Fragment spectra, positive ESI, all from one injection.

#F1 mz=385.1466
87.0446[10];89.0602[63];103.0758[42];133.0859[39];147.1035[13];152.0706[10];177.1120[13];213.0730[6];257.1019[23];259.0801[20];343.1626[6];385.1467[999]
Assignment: [M+Na]+ of C16H26O9; best candidate, uncertain: O=C(O)CCCCC(=O)OCCOCCOC(=O)CCCCC(=O)O. Likely class: Carboxylic acids and derivatives. This ion alone may not settle the call. Estimated probability 0.52. Observed at 190 s.
Peak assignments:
  87.0446 = C4H7O2+
  89.0602 = C4H9O2+
  103.0758 = C5H11O2+
  177.1120 = C8H17O4+
  213.0730 = C8H14NaO5+
  257.1019 = C12H17O6+
  259.0801 = C9H16NaO7+
  385.1467 = C16H26NaO9+ precursor

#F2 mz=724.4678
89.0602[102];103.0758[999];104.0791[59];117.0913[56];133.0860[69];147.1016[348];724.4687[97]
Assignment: [M+NH4]+ of C32H66O16; best candidate, uncertain: COCCOCCOCCOCCOCCOCCOCCOCCOCCOCCOCCOCCOCCOCCOCCOC. Likely class: Organooxygen compounds. Estimated probability 0.67. Observed at 200 s.
Structure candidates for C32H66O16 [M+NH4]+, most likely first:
  COCCOCCOCCOCCOCCOCCOCCOCCOCCOCCOCCOCCOCCOCCOCCOC (0.67)
  other (0.33)
Peak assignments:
  89.0602 = C4H9O2+
  103.0758 = C5H11O2+
  117.0913 = C6H13O2+
  147.1016 = C7H15O3+
  724.4687 = C32H70NO16+ precursor

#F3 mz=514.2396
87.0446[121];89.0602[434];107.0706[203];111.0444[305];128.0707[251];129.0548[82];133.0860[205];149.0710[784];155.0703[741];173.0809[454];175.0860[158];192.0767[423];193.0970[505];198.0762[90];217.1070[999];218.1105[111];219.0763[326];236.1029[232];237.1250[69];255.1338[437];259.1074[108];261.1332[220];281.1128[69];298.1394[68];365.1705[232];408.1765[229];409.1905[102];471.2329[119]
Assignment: Likely formula C23H35N3O10 ([M+H]+, ion C23H36N3O10+). Estimated probability 0.90. Observed at 198 s.
Peak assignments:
  87.0446 = C4H7O2+
  89.0602 = C4H9O2+
  107.0706 = C4H11O3+
  111.0444 = C6H7O2+
  128.0707 = C6H10NO2+
  129.0548 = C6H9O3+
  149.0710 = C8H9N2O+
  173.0809 = C8H13O4+
  192.0767 = C9H10N3O2+
  193.0970 = C10H13N2O2+
  198.0762 = C9H12NO4+
  217.1070 = C10H17O5+
  219.0763 = C11H11N2O3+
  236.1029 = C11H14N3O3+
  237.1250 = C12H17N2O3+
  255.1338 = C12H19N2O4+
  259.1074 = C14H15N2O3+
  261.1332 = C12H21O6+
  281.1128 = C13H17N2O5+
  298.1394 = C13H20N3O5+
  365.1705 = C18H25N2O6+
  408.1765 = C19H26N3O7+
  471.2329 = C22H35N2O9+ loss of HNCO

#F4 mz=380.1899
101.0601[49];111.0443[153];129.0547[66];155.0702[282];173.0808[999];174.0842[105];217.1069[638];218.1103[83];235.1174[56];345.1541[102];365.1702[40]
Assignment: [M+NH4]+ of C16H26O9, probably O=C(O)CCCCC(=O)OCCOCCOC(=O)CCCCC(=O)O. Likely class: Carboxylic acids and derivatives. Estimated probability 0.78. Observed at 190 s.
Structure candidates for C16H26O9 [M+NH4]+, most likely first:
  O=C(O)CCCCC(=O)OCCOCCOC(=O)CCCCC(=O)O (0.78)
  other (0.22)
Peak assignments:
  101.0601 = C5H9O2+
  111.0443 = C6H7O2+
  129.0547 = C6H9O3+
  173.0808 = C8H13O4+
  217.1069 = C10H17O5+
  235.1174 = C10H19O6+
  345.1541 = C16H25O8+ loss of H2O + NH3

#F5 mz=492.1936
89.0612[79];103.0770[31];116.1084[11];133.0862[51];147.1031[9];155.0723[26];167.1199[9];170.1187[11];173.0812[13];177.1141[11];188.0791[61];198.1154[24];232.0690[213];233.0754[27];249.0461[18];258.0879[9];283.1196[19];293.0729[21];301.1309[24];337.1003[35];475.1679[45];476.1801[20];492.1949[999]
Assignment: Precursor loses NH3 to 475.1679. Fragments with one fitting formula: 170.1187 C9H16NO2+. Formula: undetermined. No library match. Observed at 193 s.

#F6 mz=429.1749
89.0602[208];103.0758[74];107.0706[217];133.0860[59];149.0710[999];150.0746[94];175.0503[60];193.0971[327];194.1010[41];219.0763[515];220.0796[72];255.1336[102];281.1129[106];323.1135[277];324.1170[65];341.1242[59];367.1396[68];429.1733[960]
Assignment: Fragments with one fitting formula: 107.0706 C4H11O3+, 103.0758 C5H11O2+, 89.0602 C4H9O2+. Formula: undetermined. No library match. Observed at 194 s.

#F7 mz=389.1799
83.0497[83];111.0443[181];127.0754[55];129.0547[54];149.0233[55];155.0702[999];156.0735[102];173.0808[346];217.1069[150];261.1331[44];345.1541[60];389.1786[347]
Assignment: [M+H]+ of C18H28O9; best candidate, uncertain: 1,4,7,14,17-pentaoxacyclotricosane-8,13,18,23-tetrone, O=C1CCCCC(=O)OCCOC(=O)CCCCC(=O)OCCOCCO1. Estimated probability 0.65. Observed at 194 s.
Structure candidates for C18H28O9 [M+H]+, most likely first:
  1,4,7,14,17-pentaoxacyclotricosane-8,13,18,23-tetrone, O=C1CCCCC(=O)OCCOC(=O)CCCCC(=O)OCCOCCO1 (0.65)
  other (0.35)
Peak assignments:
  83.0497 = C5H7O+
  111.0443 = C6H7O2+
  127.0754 = C7H11O2+
  129.0547 = C6H9O3+
  149.0233 = C8H5O3+
  173.0808 = C8H13O4+
  217.1069 = C10H17O5+
  261.1331 = C12H21O6+
  345.1541 = C16H25O8+ loss of C2H4O
  389.1786 = C18H29O9+ precursor

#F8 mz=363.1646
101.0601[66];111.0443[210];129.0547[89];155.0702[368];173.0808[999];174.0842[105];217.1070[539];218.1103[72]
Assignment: [M+H]+ of C16H26O9; best candidate, uncertain: O=C(O)CCCCC(=O)OCCOCCOC(=O)CCCCC(=O)O. Likely class: Carboxylic acids and derivatives. Estimated probability 0.57. Observed at 191 s.
Structure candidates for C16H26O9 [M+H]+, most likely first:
  O=C(O)CCCCC(=O)OCCOCCOC(=O)CCCCC(=O)O (0.57)
  other (0.43)
Peak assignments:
  101.0601 = C5H9O2+
  111.0443 = C6H7O2+
  129.0547 = C6H9O3+
  173.0808 = C8H13O4+
  217.1070 = C10H17O5+

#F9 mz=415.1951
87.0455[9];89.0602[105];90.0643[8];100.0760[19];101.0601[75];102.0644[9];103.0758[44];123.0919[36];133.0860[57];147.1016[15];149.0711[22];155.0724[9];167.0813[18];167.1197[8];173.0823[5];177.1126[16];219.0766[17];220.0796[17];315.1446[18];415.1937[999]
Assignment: Likely formula C18H32O9 ([M+Na]+, ion C18H32NaO9+). This ion alone may not settle the call. Estimated probability 0.79. Observed at 199 s.
Peak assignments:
  89.0602 = C4H9O2+
  101.0601 = C5H9O2+
  103.0758 = C5H11O2+
  147.1016 = C7H15O3+
  177.1126 = C8H17O4+
  315.1446 = C15H23O7+
  415.1937 = C18H32NaO9+ precursor

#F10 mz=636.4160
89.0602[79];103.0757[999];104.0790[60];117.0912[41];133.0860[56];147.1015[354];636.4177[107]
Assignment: Likely formula C28H58O14 ([M+NH4]+, ion C28H62NO14+). Likely class: Organooxygen compounds. Estimated probability 0.87. Observed at 193 s.
Structure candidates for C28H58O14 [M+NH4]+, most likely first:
  COCCOCCOCCOCCOCCOCCOCCOCCOCCOCCOCCOCCOCCOC (0.49)
  other (0.51)
Peak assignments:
  89.0602 = C4H9O2+
  103.0757 = C5H11O2+
  117.0912 = C6H13O2+
  147.1015 = C7H15O3+
  636.4177 = C28H62NO14+ precursor

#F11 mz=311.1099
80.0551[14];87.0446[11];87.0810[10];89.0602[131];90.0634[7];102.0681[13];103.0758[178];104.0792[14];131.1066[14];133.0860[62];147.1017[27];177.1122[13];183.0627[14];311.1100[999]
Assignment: Likely formula C13H20O7 ([M+Na]+, ion C13H20NaO7+). This ion alone may not settle the call. Estimated probability 0.86. Observed at 192 s.
Peak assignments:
  87.0446 = C4H7O2+
  87.0810 = C5H11O+
  89.0602 = C4H9O2+
  103.0758 = C5H11O2+
  131.1066 = C7H15O2+
  147.1017 = C7H15O3+
  177.1122 = C8H17O4+
  183.0627 = C7H12NaO4+
  311.1100 = C13H20NaO7+ precursor

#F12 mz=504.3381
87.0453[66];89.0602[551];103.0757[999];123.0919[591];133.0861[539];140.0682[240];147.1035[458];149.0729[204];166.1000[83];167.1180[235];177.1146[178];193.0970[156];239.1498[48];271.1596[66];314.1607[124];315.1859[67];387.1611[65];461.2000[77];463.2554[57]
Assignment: Likely formula C22H46O11 ([M+NH4]+, ion C22H50NO11+). Likely class: Organooxygen compounds. Estimated probability 0.96. Observed at 187 s.
Structure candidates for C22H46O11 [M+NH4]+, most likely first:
  COCCOCCOCCOCCOCCOCCOCCOCCOCCOCCOC (0.27)
  other (0.73)
Peak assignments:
  89.0602 = C4H9O2+
  103.0757 = C5H11O2+
  177.1146 = C11H15NO+•
  239.1498 = C10H23O6+

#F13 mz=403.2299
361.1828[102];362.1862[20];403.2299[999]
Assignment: [M+Na]+ of C18H36O8; best candidate, uncertain: C=CCOCCOCCOCCOCCOCCOCCOCCOC. Likely class: Organooxygen compounds. This ion alone may not settle the call. Estimated probability 0.63. Observed at 194 s.
Peak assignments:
  361.1828 = C15H30NaO8+ loss of C3H6
  403.2299 = C18H36NaO8+ precursor

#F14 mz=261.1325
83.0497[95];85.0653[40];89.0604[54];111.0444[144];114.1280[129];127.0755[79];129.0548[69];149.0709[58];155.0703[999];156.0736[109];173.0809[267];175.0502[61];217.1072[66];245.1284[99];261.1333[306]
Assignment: Best ion formula, uncertain: C12H21O6+. Estimated probability 0.53. Observed at 193 s.
Structure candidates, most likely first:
  1,4,7,10-tetraoxacyclohexadecane-11,16-dione, O=C1CCCCC(=O)OCCOCCOCCO1 as [M+H]+ (0.22)
  O=C(CCCCC(=O)OCCOCCO)OCCO as [M+H-H2O]+ (0.06)
  other (0.72)
Peak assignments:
  83.0497 = C5H7O+
  85.0653 = C5H9O+
  89.0604 = C4H9O2+
  111.0444 = C6H7O2+
  127.0755 = C7H11O2+
  129.0548 = C6H9O3+
  173.0809 = C8H13O4+ loss of C4H8O2
  217.1072 = C10H17O5+ loss of C2H4O
  261.1333 = C12H21O6+ precursor

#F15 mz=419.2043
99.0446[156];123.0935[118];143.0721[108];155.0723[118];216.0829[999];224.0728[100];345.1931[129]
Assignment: Ion formula C18H36KO8+; adduct and structure open. This ion alone may not settle the call. Observed at 195 s.

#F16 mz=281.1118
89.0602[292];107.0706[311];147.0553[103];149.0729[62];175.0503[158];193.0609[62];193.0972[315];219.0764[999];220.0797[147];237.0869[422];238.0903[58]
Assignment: Best ion formula, uncertain: C13H17N2O5+. This scan alone may not settle the call. Estimated probability 0.54. Observed at 198 s.
Structure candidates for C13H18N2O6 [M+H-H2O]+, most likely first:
  Cc1ccc(NC(=O)OCCO)cc1NC(=O)OCCO (0.15)
  other (0.85)
Peak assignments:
  89.0602 = C4H9O2+
  107.0706 = C4H11O3+
  147.0553 = C8H7N2O+
  175.0503 = C9H7N2O2+
  193.0609 = C9H9N2O3+ loss of C4H8O2
  193.0972 = C10H13N2O2+ loss of C3H4O3
  219.0764 = C11H11N2O3+ loss of C2H6O2
  237.0869 = C11H13N2O4+ loss of C2H4O

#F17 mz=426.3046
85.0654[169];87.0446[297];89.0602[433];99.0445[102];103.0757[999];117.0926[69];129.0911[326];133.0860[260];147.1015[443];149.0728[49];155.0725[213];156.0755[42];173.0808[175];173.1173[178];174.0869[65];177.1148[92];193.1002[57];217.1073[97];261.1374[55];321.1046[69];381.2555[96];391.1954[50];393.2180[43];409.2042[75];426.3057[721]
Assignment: Fragments with one fitting formula: 103.0757 C5H11O2+, 99.0445 C5H7O2+, 89.0602 C4H9O2+, 87.0446 C4H7O2+, 85.0654 C5H9O+. Ranked ion formulas (unconfirmed): C20H44NO8+ (73% of fragment height). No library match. Observed at 196 s.

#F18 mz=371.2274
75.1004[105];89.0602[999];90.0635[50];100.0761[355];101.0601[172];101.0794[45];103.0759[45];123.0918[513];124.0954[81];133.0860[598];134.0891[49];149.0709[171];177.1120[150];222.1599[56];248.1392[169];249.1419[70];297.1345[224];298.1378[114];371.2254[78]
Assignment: [M+H]+ of C16H34O9; best candidate, uncertain: Octaethylene glycol, OCCOCCOCCOCCOCCOCCOCCOCCO. Estimated probability 0.54. Observed at 192 s.
Structure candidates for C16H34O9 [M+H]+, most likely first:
  Octaethylene glycol, OCCOCCOCCOCCOCCOCCOCCOCCO (0.54)
  other (0.46)
Peak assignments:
  89.0602 = C4H9O2+
  101.0601 = C5H9O2+
  103.0759 = C5H11O2+
  177.1120 = C8H17O4+
  371.2254 = C16H35O9+ precursor

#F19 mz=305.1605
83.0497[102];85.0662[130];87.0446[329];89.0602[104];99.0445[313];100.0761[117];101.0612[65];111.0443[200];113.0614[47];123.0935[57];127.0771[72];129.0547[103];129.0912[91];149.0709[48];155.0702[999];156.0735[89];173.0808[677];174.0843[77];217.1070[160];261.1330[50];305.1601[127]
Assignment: Best ion formula, uncertain: C14H25O7+. Estimated probability 0.55. Observed at 195 s.
Structure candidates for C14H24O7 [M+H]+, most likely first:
  1,4,7,10,13-pentaoxacyclononadecane-14,19-dione, O=C1CCCCC(=O)OCCOCCOCCOCCO1 (0.20)
  other (0.80)
Peak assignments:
  83.0497 = C5H7O+
  87.0446 = C4H7O2+
  89.0602 = C4H9O2+
  99.0445 = C5H7O2+
  111.0443 = C6H7O2+
  129.0547 = C6H9O3+
  129.0912 = C7H13O2+
  173.0808 = C8H13O4+
  217.1070 = C10H17O5+ loss of C4H8O2
  261.1330 = C12H21O6+ loss of C2H4O
  305.1601 = C14H25O7+ precursor

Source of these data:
Sample origin: Homo sapiens
Acquired on: Q Exactive
Study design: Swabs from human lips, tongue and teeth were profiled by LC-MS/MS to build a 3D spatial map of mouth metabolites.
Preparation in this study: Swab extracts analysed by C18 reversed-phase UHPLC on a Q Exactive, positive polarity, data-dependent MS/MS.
Method: C18 RP-UHPLC, Q Exactive, positive mode
Material: mouth swab
Dataset: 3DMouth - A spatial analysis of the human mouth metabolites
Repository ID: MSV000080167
